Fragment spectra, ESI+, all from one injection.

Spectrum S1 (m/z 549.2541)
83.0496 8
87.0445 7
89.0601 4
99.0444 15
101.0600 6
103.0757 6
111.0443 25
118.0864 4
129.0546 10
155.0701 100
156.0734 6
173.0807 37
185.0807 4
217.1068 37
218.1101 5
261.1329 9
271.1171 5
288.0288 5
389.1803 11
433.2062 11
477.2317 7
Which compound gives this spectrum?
Ranked ion formulas (unconfirmed): C25H41O13+ (93% of fragment height). If right, neutral C25H40O13, [M+H]+. If C25H41O13+: peaks explained: 477.2317 C22H37O11+, 433.2062 C20H33O10+, 389.1803 C18H29O9+, 271.1171 C13H19O6+, 261.1329 C12H21O6+, 217.1068 C10H17O5+, 185.0807 C9H13O4+, 129.0546 C6H9O3+, 111.0443 C6H7O2+, 103.0757 C5H11O2+, 101.0600 C5H9O2+, 99.0444 C5H7O2+, 89.0601 C4H9O2+, 87.0445 C4H7O2+, 83.0496 C5H7O+. tR 259 s.

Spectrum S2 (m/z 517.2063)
85.0655 1 C5H9O+
87.0444 3 C4H7O2+
89.0601 15 C4H9O2+
90.0639 1
103.0757 18 C5H11O2+
104.0796 1
111.0443 1 C6H7O2+
114.0921 1
117.0919 1 C6H13O2+
123.0924 1
133.0859 8 C6H13O3+
134.0901 1
147.1014 5 C7H15O3+
149.0706 2
155.0700 4
163.0278 4
173.0812 1
177.1117 3 C8H17O4+
181.0394 1
193.0980 1 C10H18KO+
217.1060 2
219.0774 1 C11H16KO2+
251.0798 14
252.0858 1
255.0535 2
273.0641 7
274.0698 1
291.0749 2
361.1169 5
362.1228 1
433.2049 1 C20H33O10+ (loss of C2H5KO)
475.2048 2
489.1633 2
517.2087 100 C22H38KO11+ (precursor)
What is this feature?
Best ion formula, uncertain: C22H38KO11+. Another ion of the same compound would help confirm this. Confidence 0.52. tR 257 s.

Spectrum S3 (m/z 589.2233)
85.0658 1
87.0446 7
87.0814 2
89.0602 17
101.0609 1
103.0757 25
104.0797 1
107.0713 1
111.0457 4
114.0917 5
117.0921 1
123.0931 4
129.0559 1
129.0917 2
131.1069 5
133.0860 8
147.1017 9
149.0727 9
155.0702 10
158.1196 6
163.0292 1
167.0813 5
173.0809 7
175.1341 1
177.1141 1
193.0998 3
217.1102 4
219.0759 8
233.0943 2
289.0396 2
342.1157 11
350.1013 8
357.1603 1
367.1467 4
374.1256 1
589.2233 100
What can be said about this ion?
Fragments with one fitting formula: 129.0917 C7H13O2+, 107.0713 C4H11O3+, 89.0602 C4H9O2+, 87.0814 C5H11O+, 87.0446 C4H7O2+. Often a marker: 89.0602 (polyethylene glycol unit); isomers are possible. tR 259 s.

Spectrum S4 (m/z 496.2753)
83.0496 13 C5H7O+
89.0601 5 C4H9O2+
101.0600 14 C5H9O2+
111.0443 75 C6H7O2+
111.0805 4 C7H11O+
112.0476 5
129.0546 21 C6H9O3+
129.0910 22 C7H13O2+
155.0701 100
156.0735 10
157.0858 78 C8H13O3+
158.0891 7
173.0807 49
174.0842 5
175.0965 14 C8H15O4+
199.0963 6 C10H15O4+
201.1119 80 C10H17O4+
202.1152 10
217.1068 98 C10H17O5+
218.1102 13
219.0762 6
261.1329 24 C12H21O6+
263.1486 25 C12H23O6+
417.2111 11 C20H33O9+ (loss of C2H9NO2)
433.2063 22 C20H33O10+ (loss of C2H9NO)
434.2093 6
Best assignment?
Best ion formula, uncertain: C22H42NO11+. Confidence 0.55. tR 257 s.

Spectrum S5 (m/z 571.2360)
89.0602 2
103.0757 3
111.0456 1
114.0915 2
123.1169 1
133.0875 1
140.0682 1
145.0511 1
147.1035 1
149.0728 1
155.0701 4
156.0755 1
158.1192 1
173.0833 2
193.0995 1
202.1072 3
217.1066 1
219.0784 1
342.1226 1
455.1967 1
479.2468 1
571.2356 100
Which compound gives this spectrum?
Fragments with one fitting formula: 123.1169 C9H15+, 89.0602 C4H9O2+. Often a marker: 89.0602 (polyethylene glycol unit); isomers are possible. tR 260 s.

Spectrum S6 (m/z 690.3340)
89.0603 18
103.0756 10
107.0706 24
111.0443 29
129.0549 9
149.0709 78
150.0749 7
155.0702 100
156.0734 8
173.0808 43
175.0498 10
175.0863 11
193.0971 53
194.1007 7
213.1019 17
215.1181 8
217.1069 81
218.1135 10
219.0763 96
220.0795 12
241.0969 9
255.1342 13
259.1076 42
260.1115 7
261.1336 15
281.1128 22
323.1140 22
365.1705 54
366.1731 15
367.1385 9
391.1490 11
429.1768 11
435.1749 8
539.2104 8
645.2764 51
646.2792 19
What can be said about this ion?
Precursor loses C2H7N to 645.2764. Fragments with one fitting formula: 107.0706 C4H11O3+, 89.0603 C4H9O2+. Often a marker: 89.0603 (polyethylene glycol unit); isomers are possible. tR 259 s.

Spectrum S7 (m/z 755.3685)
83.0505 6
89.0611 5
111.0444 15 C6H7O2+
129.0548 6 C6H9O3+
155.0702 100
156.0736 8
173.0807 35
217.1069 51 C10H17O5+
218.1103 6
261.1331 16 C12H21O6+
389.1807 9 C18H29O9+
433.2066 33 C20H33O10+
434.2097 8
477.2334 6 C22H37O11+
649.3065 12 C30H49O15+
650.3110 5
Best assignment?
Likely formula C34H58O18 ([M+H]+, ion C34H59O18+). Confidence 0.72. tR 258 s.

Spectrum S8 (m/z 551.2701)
83.0497 7 C5H7O+
89.0601 6 C4H9O2+
99.0446 4 C5H7O2+
103.0757 7 C5H11O2+
111.0443 17 C6H7O2+
114.0915 5
127.0754 5 C7H11O2+
129.0546 6 C6H9O3+
155.0702 100
156.0736 12
173.0808 31
217.1069 27 C10H17O5+
261.1331 11 C12H21O6+
389.1802 10 C18H29O9+
433.2066 13 C20H33O10+
477.2328 13 C22H37O11+ (loss of C3H6O2)
Annotation?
Best ion formula, uncertain: C25H43O13+. Another ion of the same compound would help confirm this. Confidence 0.86. tR 259 s.

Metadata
Organism or sample type: Homo sapiens
Acquired on: Q Exactive
Preparation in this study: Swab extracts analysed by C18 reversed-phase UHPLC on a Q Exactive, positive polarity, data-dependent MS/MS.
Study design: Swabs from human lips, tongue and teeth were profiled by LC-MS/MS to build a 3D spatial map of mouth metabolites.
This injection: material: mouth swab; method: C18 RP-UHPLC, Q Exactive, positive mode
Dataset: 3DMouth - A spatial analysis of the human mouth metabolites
Keywords: Human, Swab, Mouth, Teeth
MassIVE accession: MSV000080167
